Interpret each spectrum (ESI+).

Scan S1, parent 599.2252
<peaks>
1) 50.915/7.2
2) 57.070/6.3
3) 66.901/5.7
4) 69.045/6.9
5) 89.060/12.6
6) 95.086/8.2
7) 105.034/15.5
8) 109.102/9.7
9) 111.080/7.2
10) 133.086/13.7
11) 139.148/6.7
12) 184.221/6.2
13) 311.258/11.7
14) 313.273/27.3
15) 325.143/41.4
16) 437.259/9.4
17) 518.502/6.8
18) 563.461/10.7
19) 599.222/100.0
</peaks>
Small ions: 133.086 C6H13O3+, 109.102 C8H13+, 95.086 C7H11+, 89.060 C4H9O2+, 69.045 C3H5N2+, 57.070 C4H9+. Possible markers: 133.086 (polyethylene glycol unit), 89.060 (polyethylene glycol unit). Retention time: 1056 s.

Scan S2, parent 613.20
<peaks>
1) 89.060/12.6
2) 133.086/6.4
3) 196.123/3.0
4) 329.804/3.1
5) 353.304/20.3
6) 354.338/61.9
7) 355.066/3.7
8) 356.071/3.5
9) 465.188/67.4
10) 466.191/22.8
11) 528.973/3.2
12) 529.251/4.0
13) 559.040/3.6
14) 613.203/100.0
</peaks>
Small ions: 133.086 C6H13O3+, 89.060 C4H9O2+. Possible markers: 89.060 (polyethylene glycol unit). Retention time: 1058 s.

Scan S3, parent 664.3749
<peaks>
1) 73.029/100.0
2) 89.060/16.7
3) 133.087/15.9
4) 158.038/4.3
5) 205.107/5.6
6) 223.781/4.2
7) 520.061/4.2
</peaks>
Small ions: 133.087 C6H13O3+, 89.060 C4H9O2+, 73.029 C3H5O2+. Possible markers: 133.087 (polyethylene glycol unit), 89.060 (polyethylene glycol unit). Retention time: 1063 s.

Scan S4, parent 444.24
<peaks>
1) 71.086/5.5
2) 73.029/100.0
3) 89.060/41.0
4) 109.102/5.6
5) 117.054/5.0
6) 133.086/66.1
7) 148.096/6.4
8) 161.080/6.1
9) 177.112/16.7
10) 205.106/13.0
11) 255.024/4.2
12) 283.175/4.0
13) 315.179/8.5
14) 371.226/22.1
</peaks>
Small ions: 133.086 C6H13O3+, 109.102 C8H13+, 89.060 C4H9O2+, 73.029 C3H5O2+, 71.086 C5H11+. Possible markers: 133.086 (polyethylene glycol unit), 89.060 (polyethylene glycol unit). Retention time: 1064 s.

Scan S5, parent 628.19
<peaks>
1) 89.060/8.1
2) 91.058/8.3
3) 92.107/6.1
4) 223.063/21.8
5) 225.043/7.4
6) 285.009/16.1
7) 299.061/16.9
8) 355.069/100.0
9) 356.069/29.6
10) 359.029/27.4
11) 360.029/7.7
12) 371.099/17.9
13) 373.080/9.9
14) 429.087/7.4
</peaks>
Likely siloxane background ion. Retention time: 1067 s.

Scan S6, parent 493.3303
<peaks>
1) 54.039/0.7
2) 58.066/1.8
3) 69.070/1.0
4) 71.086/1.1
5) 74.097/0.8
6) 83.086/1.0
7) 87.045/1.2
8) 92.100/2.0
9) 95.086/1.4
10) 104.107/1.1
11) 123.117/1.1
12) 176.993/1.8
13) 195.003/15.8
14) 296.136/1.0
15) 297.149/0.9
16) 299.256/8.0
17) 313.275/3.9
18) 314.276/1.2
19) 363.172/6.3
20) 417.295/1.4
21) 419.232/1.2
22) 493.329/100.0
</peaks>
Small ions: 123.117 C9H15+, 104.107 C5H14NO+, 95.086 C7H11+, 87.045 C4H7O2+, 83.086 C6H11+, 71.086 C5H11+, 69.070 C5H9+. Retention time: 1067 s.

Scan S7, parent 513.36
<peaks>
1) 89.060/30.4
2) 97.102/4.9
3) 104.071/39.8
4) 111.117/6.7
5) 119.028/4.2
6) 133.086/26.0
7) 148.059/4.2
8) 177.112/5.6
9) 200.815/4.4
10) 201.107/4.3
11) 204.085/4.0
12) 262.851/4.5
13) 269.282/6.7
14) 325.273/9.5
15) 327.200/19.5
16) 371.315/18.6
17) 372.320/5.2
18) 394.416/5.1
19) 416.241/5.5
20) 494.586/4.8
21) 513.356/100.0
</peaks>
Small ions: 133.086 C6H13O3+, 111.117 C8H15+, 104.071 C4H10NO2+, 89.060 C4H9O2+. Possible markers: 133.086 (polyethylene glycol unit), 89.060 (polyethylene glycol unit). Retention time: 1069 s.

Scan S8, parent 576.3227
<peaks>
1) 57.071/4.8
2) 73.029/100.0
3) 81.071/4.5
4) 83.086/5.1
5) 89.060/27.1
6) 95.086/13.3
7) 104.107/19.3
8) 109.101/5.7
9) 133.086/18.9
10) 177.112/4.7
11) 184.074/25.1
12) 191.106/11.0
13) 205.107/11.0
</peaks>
Small ions: 133.086 C6H13O3+, 109.101 C8H13+, 104.107 C5H14NO+, 95.086 C7H11+, 89.060 C4H9O2+, 83.086 C6H11+, 73.029 C3H5O2+. Possible markers: 133.086 (polyethylene glycol unit), 104.107 (choline), 89.060 (polyethylene glycol unit). Retention time: 1070 s.

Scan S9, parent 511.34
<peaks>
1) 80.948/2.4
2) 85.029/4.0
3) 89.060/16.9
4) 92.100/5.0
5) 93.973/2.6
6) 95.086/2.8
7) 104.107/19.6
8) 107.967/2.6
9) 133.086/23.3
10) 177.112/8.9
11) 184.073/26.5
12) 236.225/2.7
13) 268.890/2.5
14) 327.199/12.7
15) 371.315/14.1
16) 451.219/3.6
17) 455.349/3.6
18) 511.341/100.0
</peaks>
Small ions: 133.086 C6H13O3+, 104.107 C5H14NO+, 95.086 C7H11+, 89.060 C4H9O2+, 85.029 C4H5O2+. Possible markers: 133.086 (polyethylene glycol unit), 104.107 (choline), 89.060 (polyethylene glycol unit). Retention time: 1078 s.

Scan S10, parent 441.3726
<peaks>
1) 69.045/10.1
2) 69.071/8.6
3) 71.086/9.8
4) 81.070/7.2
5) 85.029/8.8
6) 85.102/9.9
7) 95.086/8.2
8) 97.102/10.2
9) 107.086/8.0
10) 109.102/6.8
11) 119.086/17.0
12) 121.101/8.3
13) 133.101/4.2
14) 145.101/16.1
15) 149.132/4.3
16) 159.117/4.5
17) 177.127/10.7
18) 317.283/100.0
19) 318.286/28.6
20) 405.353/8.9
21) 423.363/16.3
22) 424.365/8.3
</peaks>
Small ions: 145.101 C11H13+, 121.101 C9H13+, 119.086 C9H11+, 107.086 C8H11+, 97.102 C7H13+, 95.086 C7H11+, 85.102 C6H13+, 85.029 C4H5O2+, 81.070 C6H9+, 71.086 C5H11+, 69.071 C5H9+, 69.045 C3H5N2+. Retention time: 1079 s.

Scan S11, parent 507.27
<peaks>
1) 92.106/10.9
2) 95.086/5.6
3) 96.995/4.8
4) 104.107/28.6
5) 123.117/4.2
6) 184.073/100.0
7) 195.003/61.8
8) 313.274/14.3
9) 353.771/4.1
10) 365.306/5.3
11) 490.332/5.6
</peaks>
Small ions: 104.107 C5H14NO+, 95.086 C7H11+. Possible markers: 104.107 (choline). Retention time: 1080 s.

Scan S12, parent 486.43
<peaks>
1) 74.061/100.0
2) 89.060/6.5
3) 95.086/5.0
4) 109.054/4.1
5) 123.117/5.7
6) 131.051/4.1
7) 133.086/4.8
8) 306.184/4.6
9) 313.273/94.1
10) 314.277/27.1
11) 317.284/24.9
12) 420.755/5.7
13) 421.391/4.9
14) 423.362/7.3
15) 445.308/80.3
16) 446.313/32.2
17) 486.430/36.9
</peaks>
Small ions: 123.117 C9H15+, 95.086 C7H11+, 89.060 C4H9O2+, 74.061 C3H8NO+. Retention time: 1082 s.

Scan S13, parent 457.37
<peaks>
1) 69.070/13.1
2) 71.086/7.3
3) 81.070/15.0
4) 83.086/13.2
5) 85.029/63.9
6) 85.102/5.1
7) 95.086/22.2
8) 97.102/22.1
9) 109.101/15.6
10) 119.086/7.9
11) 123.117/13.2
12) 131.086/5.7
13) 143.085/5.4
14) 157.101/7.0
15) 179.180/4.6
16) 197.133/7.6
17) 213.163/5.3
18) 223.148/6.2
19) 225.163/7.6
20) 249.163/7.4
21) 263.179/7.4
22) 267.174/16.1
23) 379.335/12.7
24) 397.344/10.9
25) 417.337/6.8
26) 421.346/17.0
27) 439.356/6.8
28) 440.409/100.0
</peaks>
Small ions: 157.101 C12H13+, 143.085 C11H11+, 131.086 C10H11+, 123.117 C9H15+, 119.086 C9H11+, 109.101 C8H13+, 97.102 C7H13+, 95.086 C7H11+, 85.102 C6H13+, 85.029 C4H5O2+, 83.086 C6H11+, 81.070 C6H9+, 69.070 C5H9+. Retention time: 1084 s.

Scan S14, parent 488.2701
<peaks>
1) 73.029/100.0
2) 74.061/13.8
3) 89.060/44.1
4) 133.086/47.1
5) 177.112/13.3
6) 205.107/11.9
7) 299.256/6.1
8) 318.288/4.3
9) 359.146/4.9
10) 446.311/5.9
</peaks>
Small ions: 89.060 C4H9O2+, 74.061 C3H8NO+, 73.029 C3H5O2+. Possible markers: 89.060 (polyethylene glycol unit). Retention time: 1084 s.

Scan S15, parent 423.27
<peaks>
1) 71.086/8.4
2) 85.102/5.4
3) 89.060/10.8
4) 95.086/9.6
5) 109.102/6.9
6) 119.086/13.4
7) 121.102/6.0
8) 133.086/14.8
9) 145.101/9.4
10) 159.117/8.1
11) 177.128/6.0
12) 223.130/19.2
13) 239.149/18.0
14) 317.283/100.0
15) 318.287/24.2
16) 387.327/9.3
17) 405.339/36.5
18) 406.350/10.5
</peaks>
Small ions: 159.117 C12H15+, 145.101 C11H13+, 121.102 C9H13+, 119.086 C9H11+, 109.102 C8H13+, 95.086 C7H11+, 89.060 C4H9O2+, 85.102 C6H13+. Retention time: 1085 s.

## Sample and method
Source: Theonella swinhoei
Acquired on: Q Exactive
Preparation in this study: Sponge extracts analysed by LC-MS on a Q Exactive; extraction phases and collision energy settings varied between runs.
Material: sponge tissue
Title: Theonella swinhoei (white chemotype)
